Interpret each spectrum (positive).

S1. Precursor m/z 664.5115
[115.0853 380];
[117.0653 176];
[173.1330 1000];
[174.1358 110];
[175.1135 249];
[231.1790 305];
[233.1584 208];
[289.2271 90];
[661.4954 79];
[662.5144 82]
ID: Low-mass fragments fit 173.1330 C13H17+, 117.0653 C4H9N2O2+. tR 7.4 min.

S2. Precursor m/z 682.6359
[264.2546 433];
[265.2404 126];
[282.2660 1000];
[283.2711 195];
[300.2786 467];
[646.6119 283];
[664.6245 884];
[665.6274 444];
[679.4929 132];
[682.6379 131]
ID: Ion formula probably C42H84NO5+. tR 7.3 min.

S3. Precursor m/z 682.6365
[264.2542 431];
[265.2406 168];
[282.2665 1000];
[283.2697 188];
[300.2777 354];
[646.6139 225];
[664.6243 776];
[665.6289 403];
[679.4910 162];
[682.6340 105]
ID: Ion formula probably C42H84NO5+. Much of the strong signal is not assigned to this ion. tR 7.3 min.

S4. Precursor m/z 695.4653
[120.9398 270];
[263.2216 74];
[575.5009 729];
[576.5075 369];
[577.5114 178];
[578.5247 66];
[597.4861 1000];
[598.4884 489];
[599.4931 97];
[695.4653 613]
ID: Likely the lipid PA 34:2 (C37H69O8P, [M+Na]+). tR 7.7 min.
Annotated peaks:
  695.4653 precursor
  597.4861 C37H66NaO4+
  575.5009 C35H68NaO4+
  263.2216 C14H31O4+

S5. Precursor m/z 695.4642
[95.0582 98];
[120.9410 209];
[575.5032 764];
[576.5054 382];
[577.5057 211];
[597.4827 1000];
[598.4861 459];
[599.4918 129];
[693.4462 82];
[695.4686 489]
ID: Likely the lipid PA 34:2 (C37H69O8P, [M+Na]+). tR 7.7 min.
Annotated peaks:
  695.4686 precursor
  597.4827 C37H66NaO4+
  575.5032 C35H68NaO4+

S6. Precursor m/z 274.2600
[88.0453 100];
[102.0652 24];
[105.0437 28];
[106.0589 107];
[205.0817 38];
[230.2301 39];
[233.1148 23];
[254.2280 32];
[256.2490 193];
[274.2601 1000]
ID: Neutral losses: H2O to 256.2490. tR 8.3 min.

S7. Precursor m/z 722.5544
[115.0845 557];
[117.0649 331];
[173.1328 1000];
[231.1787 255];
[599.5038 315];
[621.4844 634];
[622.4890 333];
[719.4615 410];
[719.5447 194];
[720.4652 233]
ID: Low-mass fragments fit 173.1328 C13H17+. tR 7.7 min.

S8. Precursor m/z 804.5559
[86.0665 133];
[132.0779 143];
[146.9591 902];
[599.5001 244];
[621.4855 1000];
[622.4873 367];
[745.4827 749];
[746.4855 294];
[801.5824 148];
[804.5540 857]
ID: A weak lead: PC 36:4, C44H80NO8P, [M+Na]+. A better scan would help confirm this. tR 7.7 min.
Annotated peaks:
  804.5540 precursor
  132.0779 C7H11NNa+

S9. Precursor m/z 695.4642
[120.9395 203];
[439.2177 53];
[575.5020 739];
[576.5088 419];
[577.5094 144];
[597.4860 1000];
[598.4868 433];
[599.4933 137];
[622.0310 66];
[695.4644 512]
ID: Likely the lipid PA 34:2 (C37H69O8P, [M+Na]+). tR 7.7 min.
Annotated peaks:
  695.4644 precursor
  597.4860 C37H66NaO4+
  575.5020 C35H68NaO4+

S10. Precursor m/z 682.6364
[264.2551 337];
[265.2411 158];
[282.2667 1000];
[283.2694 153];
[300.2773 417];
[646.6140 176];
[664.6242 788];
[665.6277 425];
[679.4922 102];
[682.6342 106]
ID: Ion formula probably C42H84NO5+. Much of the strong signal is not assigned to this ion. tR 7.3 min.

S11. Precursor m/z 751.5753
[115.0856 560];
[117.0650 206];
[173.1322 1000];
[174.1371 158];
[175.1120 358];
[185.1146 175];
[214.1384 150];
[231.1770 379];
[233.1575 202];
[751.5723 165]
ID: Low-mass fragments fit 173.1322 C13H17+, 117.0650 C4H9N2O2+. tR 7.9 min.

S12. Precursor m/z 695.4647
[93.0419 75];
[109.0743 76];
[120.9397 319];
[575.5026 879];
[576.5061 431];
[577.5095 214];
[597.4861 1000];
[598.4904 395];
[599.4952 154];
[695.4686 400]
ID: Likely the lipid PA 34:2 (C37H69O8P, [M+Na]+). tR 7.7 min.
Annotated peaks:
  597.4861 C37H66NaO4+
  575.5026 C35H68NaO4+

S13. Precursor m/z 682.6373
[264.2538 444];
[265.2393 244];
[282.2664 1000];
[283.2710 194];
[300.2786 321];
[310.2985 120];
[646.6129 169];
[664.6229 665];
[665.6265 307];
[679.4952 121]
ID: Ion formula probably C42H84NO5+. tR 7.4 min.

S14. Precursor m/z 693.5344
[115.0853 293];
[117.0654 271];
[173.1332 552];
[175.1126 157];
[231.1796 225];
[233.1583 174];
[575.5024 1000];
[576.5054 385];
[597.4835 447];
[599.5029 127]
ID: Low-mass fragments fit 173.1332 C13H17+, 117.0654 C4H9N2O2+. tR 7.5 min.

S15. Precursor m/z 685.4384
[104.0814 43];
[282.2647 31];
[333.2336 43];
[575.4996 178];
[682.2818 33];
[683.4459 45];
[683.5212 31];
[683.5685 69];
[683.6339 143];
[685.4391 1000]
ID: Low-mass fragments fit 104.0814 C3H10N3O+. tR 8.2 min.

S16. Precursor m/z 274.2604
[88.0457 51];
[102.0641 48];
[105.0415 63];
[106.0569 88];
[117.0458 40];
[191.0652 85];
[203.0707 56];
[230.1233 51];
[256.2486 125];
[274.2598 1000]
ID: Neutral losses: H2O to 256.2486. tR 7.8 min.

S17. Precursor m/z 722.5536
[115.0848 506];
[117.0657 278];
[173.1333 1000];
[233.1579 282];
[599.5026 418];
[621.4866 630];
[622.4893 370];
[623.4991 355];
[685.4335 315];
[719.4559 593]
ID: Low-mass fragments fit 173.1333 C13H17+, 117.0657 C4H9N2O2+. tR 7.8 min.

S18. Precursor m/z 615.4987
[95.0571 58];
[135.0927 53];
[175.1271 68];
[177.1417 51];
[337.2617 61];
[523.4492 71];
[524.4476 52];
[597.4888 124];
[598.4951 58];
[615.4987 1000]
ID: Neutral losses: H2O to 597.4888. tR 7.2 min.

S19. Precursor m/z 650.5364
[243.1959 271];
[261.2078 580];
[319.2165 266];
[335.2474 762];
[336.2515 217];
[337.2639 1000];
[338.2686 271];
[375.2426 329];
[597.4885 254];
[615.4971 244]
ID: Neutral losses: H2O + NH3 to 615.4971. tR 7.3 min.

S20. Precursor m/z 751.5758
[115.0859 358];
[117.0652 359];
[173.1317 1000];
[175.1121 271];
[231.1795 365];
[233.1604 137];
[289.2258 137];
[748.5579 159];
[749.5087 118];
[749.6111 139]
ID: Low-mass fragments fit 173.1317 C13H17+, 117.0652 C4H9N2O2+, 115.0859 C5H11N2O+. tR 7.9 min.

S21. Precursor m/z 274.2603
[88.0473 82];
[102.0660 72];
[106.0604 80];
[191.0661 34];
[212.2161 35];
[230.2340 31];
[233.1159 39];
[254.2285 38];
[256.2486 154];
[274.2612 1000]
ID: Neutral losses: H2O to 256.2486. Low-mass fragments fit 102.0660 C3H8N3O+. tR 7.5 min.

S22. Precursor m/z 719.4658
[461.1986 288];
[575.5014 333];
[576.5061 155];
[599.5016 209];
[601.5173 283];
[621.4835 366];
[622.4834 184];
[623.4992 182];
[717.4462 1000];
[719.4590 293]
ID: Ion formula probably C39H69NaO8P+. tR 7.9 min.

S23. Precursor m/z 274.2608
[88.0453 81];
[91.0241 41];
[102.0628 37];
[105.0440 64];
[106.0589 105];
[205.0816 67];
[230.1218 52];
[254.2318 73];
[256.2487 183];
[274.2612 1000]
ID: Neutral losses: H2O to 256.2487. tR 7.6 min.

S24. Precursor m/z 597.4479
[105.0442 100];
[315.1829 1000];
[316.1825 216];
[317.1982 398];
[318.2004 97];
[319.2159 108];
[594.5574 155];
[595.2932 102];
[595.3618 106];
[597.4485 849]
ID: Low-mass fragments fit 105.0442 C6H5N2+. tR 7.5 min.

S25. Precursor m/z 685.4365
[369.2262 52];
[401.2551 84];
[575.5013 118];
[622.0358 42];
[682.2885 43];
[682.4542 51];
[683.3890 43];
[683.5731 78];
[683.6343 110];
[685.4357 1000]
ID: Ion formula probably C42H63NaO4P+. This ion alone may not settle the call. tR 8.3 min.

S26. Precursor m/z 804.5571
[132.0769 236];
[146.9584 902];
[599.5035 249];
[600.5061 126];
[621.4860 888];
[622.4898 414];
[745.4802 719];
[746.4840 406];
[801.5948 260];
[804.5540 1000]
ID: Ion formula probably C44H80NNaO8P+. A better scan would help confirm this. tR 7.7 min.
Annotated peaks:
  804.5540 precursor
  746.4840 C41H72NaO8P+•
  745.4802 C41H71NaO8P+
  600.5061 C33H72NNaO4P+

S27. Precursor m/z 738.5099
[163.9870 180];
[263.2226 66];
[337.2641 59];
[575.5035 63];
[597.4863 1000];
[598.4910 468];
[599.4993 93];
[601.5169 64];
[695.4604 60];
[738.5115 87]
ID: Ion formula probably C41H73NO8P+. tR 7.4 min.

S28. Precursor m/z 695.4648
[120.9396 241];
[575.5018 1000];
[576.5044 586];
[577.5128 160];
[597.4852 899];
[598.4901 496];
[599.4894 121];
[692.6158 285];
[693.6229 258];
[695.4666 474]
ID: Likely the lipid PA 34:2 (C37H69O8P, [M+Na]+). tR 8.1 min.
Annotated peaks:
  695.4666 precursor
  598.4901 C37H67NaO4+•
  597.4852 C37H66NaO4+
  575.5018 C35H68NaO4+

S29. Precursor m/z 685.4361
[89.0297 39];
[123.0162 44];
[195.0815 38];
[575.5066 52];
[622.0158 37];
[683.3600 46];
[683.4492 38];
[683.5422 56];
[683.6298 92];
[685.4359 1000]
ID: Ion formula probably C42H63NaO4P+. This ion alone may not settle the call. tR 8.3 min.

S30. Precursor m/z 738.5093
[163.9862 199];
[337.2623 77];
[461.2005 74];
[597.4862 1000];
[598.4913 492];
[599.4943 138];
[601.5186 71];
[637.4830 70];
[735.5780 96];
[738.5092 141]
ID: Likely the lipid PE 34:2 (C39H74NO8P, [M+Na]+). This ion alone may not settle the call. tR 7.4 min.
Annotated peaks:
  738.5092 precursor
  601.5186 C37H70NaO4+

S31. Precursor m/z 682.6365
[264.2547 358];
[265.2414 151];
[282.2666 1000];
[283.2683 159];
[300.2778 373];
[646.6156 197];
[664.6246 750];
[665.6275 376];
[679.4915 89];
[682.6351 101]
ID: Ion formula probably C42H84NO5+. Much of the strong signal is not assigned to this ion. tR 7.3 min.

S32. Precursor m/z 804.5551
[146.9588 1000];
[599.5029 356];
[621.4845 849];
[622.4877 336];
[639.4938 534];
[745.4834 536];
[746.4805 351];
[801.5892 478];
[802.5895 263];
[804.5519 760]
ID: Ion formula probably C44H80NNaO8P+. A better scan would help confirm this. tR 8.3 min.

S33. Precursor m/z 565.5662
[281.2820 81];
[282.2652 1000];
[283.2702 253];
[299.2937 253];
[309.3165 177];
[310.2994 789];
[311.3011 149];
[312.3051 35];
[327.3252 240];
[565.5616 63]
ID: Candidate ion formulas, none certain: C36H73N2O2+, score 0.34. tR 7.5 min.

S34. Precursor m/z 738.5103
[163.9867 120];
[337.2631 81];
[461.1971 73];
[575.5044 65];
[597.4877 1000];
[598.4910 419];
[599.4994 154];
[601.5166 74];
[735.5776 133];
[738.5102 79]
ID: A weak lead: PE 34:2, C39H74NO8P, [M+Na]+. This ion alone may not settle the call. tR 7.4 min.
Annotated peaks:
  738.5102 precursor
  601.5166 C37H70NaO4+
  599.4994 C37H68NaO4+
  575.5044 C37H67O4+

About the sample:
Organism listed for the study: Several mushrooms species
Acquired on: impact HD
Study design: Wild mushroom fruiting bodies collected at a regional mushroom festival were profiled by untargeted LC-MS/MS to catalogue their metabolites. Samples are many different species with no treatment groups; blanks and QC runs are included.
Run details: setting: wild collected, mushroom festival, rural; material: mushroom fruiting body tissue; extract: methanol
Study: Mount Pisgah Mushrooms 2019 Samples
Tags: Mushrooms, Mount Pisgah
